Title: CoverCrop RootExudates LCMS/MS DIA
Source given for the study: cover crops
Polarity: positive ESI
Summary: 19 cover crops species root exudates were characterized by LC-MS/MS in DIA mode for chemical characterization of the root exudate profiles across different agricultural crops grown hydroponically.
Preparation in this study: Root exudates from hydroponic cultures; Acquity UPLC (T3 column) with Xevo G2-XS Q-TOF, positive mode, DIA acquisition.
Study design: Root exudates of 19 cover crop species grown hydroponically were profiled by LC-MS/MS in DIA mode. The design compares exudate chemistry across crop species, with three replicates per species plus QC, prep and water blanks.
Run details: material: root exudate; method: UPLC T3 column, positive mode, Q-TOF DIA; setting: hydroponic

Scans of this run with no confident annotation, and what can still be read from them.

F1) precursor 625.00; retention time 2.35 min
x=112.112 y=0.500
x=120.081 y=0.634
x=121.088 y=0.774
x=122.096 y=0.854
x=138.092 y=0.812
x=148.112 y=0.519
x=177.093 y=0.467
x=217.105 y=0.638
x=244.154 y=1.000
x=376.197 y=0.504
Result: Likely inorganic or metal-containing ion. This scan alone may not settle the call.

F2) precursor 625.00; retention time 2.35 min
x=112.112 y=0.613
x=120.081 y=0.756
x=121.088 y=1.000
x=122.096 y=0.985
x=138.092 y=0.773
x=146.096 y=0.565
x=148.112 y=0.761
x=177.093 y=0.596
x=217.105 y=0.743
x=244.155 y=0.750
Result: Likely inorganic or metal-containing ion. This scan alone may not settle the call.

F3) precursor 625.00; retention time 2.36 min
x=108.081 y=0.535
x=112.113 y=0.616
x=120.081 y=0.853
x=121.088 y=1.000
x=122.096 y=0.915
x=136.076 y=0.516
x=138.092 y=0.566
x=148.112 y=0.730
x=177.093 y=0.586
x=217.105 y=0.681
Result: Likely inorganic or metal-containing ion. This scan alone may not settle the call.

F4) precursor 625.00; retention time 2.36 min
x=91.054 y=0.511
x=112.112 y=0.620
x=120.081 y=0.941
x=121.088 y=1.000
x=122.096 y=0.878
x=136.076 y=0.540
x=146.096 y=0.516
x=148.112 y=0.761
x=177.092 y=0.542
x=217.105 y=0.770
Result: Likely inorganic or metal-containing ion. This scan alone may not settle the call.

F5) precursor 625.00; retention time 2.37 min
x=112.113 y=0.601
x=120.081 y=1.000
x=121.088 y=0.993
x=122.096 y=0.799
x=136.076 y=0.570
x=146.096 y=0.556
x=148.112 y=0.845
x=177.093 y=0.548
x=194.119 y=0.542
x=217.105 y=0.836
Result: Likely inorganic or metal-containing ion. This scan alone may not settle the call.

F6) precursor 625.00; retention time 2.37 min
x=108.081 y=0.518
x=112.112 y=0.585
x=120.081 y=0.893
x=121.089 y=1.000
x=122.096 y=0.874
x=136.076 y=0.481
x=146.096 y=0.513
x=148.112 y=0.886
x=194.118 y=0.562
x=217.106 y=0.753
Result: Likely inorganic or metal-containing ion. This scan alone may not settle the call.

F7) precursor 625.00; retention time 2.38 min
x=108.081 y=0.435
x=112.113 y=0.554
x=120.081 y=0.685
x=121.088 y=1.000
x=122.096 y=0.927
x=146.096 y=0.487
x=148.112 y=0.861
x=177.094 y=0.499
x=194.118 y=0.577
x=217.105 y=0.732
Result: Likely inorganic or metal-containing ion. This scan alone may not settle the call.

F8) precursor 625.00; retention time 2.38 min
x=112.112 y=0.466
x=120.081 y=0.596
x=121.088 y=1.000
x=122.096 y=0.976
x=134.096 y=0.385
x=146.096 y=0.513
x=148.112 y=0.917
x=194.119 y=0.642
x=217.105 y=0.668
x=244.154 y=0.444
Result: Likely inorganic or metal-containing ion. This scan alone may not settle the call.

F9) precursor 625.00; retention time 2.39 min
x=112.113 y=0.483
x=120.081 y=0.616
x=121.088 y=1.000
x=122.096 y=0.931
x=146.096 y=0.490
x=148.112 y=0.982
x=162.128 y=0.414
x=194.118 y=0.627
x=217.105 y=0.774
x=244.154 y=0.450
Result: Likely inorganic or metal-containing ion. This scan alone may not settle the call.

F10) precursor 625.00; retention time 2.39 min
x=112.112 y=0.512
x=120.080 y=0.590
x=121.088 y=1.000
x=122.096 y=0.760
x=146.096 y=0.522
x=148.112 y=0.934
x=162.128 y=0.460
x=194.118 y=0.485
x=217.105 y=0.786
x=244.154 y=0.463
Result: Likely inorganic or metal-containing ion. This scan alone may not settle the call.

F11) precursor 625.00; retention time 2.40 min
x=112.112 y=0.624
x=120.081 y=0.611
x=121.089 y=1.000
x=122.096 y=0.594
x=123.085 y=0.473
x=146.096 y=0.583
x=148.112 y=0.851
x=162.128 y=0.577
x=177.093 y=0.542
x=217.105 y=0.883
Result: Likely inorganic or metal-containing ion. This scan alone may not settle the call.

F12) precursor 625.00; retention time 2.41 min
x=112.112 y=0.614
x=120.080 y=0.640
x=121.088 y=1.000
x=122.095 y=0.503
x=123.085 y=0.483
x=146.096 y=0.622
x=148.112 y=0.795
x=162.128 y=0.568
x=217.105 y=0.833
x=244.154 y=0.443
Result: Likely inorganic or metal-containing ion. This scan alone may not settle the call.

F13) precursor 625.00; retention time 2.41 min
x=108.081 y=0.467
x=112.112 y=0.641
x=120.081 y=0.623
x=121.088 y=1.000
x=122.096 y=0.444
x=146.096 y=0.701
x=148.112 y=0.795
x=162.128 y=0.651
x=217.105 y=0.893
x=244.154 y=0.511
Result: Likely inorganic or metal-containing ion. This scan alone may not settle the call.

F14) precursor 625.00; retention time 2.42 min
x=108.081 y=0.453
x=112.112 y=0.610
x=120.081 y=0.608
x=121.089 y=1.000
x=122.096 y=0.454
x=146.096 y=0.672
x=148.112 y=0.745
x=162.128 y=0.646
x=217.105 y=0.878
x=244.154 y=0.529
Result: Likely inorganic or metal-containing ion. This scan alone may not settle the call.

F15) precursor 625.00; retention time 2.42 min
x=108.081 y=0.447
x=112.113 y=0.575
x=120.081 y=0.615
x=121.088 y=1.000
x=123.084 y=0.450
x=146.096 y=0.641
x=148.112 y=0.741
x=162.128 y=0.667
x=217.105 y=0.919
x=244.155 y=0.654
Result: Likely inorganic or metal-containing ion. This scan alone may not settle the call.

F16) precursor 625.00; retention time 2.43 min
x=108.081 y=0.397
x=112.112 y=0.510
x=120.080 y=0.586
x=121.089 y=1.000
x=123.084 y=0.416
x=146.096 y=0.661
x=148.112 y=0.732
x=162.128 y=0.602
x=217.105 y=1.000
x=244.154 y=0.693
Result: Likely inorganic or metal-containing ion. This scan alone may not settle the call.

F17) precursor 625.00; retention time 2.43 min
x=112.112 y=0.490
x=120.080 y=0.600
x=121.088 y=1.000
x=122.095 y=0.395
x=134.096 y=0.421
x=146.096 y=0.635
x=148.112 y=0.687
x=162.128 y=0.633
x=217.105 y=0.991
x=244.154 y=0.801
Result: Likely inorganic or metal-containing ion. This scan alone may not settle the call.

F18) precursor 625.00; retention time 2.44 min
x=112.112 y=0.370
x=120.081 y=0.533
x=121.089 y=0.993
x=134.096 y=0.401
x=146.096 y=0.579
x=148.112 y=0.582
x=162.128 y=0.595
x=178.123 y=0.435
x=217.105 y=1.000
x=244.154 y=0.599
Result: Likely inorganic or metal-containing ion. This scan alone may not settle the call.

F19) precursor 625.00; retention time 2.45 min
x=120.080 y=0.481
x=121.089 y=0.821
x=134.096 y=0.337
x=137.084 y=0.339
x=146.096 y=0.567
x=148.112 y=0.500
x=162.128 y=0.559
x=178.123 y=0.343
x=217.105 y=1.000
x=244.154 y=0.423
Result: Likely inorganic or metal-containing ion. This scan alone may not settle the call.

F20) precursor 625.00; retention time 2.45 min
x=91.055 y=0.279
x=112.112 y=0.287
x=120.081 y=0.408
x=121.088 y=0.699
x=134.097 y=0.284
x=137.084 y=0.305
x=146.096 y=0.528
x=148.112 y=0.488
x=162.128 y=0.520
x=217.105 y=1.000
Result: Likely inorganic or metal-containing ion. This scan alone may not settle the call.

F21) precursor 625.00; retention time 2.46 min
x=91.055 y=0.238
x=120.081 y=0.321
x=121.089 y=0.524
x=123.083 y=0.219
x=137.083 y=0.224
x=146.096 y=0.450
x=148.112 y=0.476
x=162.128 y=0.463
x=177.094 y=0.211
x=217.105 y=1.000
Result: Likely inorganic or metal-containing ion. This scan alone may not settle the call.

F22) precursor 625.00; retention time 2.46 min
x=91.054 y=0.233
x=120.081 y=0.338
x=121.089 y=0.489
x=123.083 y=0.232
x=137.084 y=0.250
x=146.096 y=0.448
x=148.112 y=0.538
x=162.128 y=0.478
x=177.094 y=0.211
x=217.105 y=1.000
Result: Likely inorganic or metal-containing ion. This scan alone may not settle the call.

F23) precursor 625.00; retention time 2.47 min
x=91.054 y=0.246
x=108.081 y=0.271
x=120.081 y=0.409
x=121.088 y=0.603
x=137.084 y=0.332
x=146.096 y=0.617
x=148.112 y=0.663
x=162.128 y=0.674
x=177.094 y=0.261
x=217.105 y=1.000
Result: Likely inorganic or metal-containing ion. This scan alone may not settle the call.

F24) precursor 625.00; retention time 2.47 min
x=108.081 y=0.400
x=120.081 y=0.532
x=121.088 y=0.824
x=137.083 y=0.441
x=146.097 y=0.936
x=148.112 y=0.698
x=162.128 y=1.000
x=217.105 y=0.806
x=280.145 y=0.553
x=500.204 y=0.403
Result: Likely inorganic or metal-containing ion. This scan alone may not settle the call.

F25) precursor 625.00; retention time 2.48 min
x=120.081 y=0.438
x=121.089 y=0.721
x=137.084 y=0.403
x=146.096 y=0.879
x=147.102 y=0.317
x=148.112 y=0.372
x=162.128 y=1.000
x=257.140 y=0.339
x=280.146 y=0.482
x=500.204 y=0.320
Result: Likely inorganic or metal-containing ion. This scan alone may not settle the call.

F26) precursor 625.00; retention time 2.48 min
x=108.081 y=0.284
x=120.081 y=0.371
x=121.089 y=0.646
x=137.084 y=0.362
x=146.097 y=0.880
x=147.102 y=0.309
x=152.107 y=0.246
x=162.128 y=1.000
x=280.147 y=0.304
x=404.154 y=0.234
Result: Likely inorganic or metal-containing ion. This scan alone may not settle the call.

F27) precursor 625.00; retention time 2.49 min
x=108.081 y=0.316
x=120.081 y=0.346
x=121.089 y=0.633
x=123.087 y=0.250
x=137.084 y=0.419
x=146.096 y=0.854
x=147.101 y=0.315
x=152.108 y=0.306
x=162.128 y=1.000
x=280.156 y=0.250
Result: Likely inorganic or metal-containing ion. This scan alone may not settle the call.

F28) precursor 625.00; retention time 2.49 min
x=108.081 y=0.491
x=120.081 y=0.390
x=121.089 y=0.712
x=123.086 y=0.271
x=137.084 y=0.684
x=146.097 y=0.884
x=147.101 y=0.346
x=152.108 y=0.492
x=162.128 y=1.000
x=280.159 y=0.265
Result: Likely inorganic or metal-containing ion. This scan alone may not settle the call.

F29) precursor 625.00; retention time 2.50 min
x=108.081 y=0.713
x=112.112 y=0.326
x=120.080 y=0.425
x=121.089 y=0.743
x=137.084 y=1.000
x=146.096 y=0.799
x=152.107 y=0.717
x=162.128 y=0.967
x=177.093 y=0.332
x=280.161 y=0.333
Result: Likely inorganic or metal-containing ion. This scan alone may not settle the call.

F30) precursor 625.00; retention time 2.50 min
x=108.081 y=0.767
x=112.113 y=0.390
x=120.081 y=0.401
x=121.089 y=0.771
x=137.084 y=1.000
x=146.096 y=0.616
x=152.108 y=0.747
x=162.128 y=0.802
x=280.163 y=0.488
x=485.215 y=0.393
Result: Likely inorganic or metal-containing ion. This scan alone may not settle the call.

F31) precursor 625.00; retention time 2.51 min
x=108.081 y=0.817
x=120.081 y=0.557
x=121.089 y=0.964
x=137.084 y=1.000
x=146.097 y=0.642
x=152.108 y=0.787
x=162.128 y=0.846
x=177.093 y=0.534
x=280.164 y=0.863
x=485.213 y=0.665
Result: Likely inorganic or metal-containing ion. This scan alone may not settle the call.

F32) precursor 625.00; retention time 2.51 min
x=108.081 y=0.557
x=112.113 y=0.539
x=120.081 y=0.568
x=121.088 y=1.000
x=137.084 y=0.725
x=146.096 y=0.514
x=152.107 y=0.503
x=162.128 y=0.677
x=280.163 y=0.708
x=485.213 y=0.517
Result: Likely inorganic or metal-containing ion. This scan alone may not settle the call.

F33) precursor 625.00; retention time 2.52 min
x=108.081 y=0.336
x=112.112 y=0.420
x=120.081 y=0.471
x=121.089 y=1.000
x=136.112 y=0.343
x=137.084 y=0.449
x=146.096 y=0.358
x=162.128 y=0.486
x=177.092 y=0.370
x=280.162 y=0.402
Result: Likely inorganic or metal-containing ion. This scan alone may not settle the call.

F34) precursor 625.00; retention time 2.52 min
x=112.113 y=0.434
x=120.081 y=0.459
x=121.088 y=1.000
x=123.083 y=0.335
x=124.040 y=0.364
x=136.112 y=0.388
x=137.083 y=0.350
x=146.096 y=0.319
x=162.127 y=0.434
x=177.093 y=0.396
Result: Likely inorganic or metal-containing ion. This scan alone may not settle the call.
